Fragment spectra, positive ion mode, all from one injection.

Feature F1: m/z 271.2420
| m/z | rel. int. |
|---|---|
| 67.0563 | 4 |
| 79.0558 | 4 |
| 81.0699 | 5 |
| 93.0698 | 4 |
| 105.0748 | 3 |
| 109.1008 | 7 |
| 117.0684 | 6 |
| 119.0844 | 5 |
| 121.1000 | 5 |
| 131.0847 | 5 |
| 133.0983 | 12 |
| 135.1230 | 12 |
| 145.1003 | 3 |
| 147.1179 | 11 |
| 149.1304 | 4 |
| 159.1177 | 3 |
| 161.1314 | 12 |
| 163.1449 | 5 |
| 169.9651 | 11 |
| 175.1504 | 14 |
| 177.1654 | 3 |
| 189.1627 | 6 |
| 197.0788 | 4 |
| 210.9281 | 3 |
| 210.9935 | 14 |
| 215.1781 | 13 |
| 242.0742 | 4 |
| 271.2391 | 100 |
Low-mass fragments fit 161.1314 C12H17+, 145.1003 C11H13+, 131.0847 C10H11+, 109.1008 C8H13+, 93.0698 C7H9+, 81.0699 C6H9+. Formula: undetermined. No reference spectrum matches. It comes off at 10.7 min.

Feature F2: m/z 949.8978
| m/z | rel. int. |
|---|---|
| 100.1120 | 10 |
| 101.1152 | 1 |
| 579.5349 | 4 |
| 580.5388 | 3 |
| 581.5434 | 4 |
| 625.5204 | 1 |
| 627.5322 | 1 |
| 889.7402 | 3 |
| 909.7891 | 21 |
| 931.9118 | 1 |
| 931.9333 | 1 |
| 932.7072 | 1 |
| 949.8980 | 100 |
Ion formula probably C60H118NO6+. What was isolated is the M+1 isotope of that ion. It comes off at 10.9 min.

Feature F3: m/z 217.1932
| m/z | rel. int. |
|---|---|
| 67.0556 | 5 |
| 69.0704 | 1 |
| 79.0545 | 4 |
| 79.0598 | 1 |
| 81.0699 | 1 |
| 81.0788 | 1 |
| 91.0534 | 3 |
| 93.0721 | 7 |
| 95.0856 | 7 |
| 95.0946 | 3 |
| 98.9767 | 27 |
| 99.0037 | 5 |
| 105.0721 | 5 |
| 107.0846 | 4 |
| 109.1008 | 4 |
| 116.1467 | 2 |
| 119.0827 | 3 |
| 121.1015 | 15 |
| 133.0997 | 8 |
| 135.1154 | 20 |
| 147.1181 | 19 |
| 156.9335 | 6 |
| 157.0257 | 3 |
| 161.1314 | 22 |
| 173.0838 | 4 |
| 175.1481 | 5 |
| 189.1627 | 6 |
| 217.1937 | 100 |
Neutral losses: C2H4 to 189.1627, C4H8 to 161.1314. Low-mass fragments fit 161.1314 C12H17+, 109.1008 C8H13+, 107.0846 C8H11+, 95.0856 C7H11+, 91.0534 C7H7+. Formula: undetermined. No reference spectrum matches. It comes off at 11.0 min.

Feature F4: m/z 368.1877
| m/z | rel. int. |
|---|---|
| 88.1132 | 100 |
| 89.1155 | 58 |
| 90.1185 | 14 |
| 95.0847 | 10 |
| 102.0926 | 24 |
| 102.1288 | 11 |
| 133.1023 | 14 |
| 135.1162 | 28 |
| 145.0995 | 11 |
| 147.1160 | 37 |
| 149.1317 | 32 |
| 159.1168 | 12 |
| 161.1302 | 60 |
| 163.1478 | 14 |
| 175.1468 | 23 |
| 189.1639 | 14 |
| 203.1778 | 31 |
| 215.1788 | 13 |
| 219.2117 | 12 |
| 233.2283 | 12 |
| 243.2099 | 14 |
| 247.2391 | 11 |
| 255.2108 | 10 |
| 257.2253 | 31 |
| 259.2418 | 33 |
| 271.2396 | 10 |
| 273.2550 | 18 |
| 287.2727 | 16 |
Low-mass fragments fit 163.1478 C12H19+, 159.1168 C12H15+, 149.1317 C11H17+, 147.1160 C11H15+, 135.1162 C10H15+, 95.0847 C7H11+. Formula: undetermined. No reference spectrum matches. It comes off at 11.0 min.

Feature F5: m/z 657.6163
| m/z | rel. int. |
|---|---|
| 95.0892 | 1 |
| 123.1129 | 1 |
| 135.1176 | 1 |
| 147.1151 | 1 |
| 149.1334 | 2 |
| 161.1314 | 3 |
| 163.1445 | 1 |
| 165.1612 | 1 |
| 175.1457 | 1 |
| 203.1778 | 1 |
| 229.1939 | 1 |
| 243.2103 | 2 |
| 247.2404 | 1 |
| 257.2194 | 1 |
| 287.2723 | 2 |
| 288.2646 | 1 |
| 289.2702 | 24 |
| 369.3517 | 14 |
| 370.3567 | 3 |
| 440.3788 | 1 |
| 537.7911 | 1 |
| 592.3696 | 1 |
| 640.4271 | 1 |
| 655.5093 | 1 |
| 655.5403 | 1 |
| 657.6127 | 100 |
Low-mass fragments fit 161.1314 C12H17+, 135.1176 C10H15+. Formula: undetermined. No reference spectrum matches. It comes off at 11.0 min.

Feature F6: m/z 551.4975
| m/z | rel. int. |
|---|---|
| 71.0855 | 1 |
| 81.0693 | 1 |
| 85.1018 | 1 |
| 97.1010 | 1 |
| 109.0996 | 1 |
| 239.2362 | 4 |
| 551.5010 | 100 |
Low-mass fragments fit 97.1010 C7H13+, 85.1018 C6H13+, 81.0693 C6H9+, 71.0855 C5H11+. Formula candidates: C33H68NaO4+ (score 0.08, explains 100%). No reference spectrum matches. It comes off at 11.5 min.

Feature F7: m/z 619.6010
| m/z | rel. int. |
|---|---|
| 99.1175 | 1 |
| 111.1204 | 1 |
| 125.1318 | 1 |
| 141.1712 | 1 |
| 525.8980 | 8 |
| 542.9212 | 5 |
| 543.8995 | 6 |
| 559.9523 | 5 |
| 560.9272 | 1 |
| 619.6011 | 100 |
Reads as inorganic or metal-containing ion. (p = 0.80). It comes off at 11.5 min.

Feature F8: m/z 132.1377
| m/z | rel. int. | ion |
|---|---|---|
| 58.0670 | 14 |  |
| 62.9306 | 2 |  |
| 72.0818 | 5 |  |
| 73.0895 | 1 |  |
| 74.0605 | 2 |  |
| 86.0965 | 100 | C5H12N+ |
| 90.0918 | 6 | C4H12NO+ |
| 100.1123 | 3 |  |
| 103.9557 | 2 |  |
| 114.1277 | 5 | C7H16N+ |
| 115.1346 | 2 |  |
| 132.1378 | 97 | C7H18NO+ (precursor) |
C7H18NO+; most likely C7H17NO as [M+H]+. No structure assigned. Class: Organonitrogen compounds. (p = 0.79). It comes off at 11.5 min.
Structure candidates for C7H17NO [M+H]+, most likely first: N-methyl-N-propylpropan-1-amine oxide, CCC[N+](C)([O-])CCC (in silico) (0.13) | something else (0.87)

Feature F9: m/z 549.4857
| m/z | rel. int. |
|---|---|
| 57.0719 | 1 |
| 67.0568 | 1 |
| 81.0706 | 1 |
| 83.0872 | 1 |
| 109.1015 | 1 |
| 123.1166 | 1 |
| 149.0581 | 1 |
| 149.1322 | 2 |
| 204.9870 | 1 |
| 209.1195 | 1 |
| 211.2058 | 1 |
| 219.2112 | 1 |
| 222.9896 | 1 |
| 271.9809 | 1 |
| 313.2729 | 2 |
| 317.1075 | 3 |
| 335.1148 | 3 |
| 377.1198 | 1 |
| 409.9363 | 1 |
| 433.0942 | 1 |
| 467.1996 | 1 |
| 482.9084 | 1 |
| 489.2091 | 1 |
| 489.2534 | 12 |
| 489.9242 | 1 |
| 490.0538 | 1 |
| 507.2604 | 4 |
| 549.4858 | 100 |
Low-mass fragments fit 149.1322 C11H17+, 123.1166 C9H15+, 81.0706 C6H9+. Formula: undetermined. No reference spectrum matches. It comes off at 11.6 min.

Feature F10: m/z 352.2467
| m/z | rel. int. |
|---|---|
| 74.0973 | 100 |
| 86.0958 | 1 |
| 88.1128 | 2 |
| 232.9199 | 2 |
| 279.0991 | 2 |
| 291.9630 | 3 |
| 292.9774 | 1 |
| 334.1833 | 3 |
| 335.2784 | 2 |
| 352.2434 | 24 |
Ion formula probably C20H34NO4+. This scan alone may not settle the call. It comes off at 12.4 min.

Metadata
Organism: Homo sapiens
Preparation in this study: Serum lipid extraction.
Study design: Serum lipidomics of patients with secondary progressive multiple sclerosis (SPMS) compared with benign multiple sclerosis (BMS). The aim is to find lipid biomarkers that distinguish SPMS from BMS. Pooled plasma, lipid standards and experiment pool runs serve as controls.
Clinical group: benign multiple sclerosis
Material: serum
Method: LC-QTOF positive mode
Dataset: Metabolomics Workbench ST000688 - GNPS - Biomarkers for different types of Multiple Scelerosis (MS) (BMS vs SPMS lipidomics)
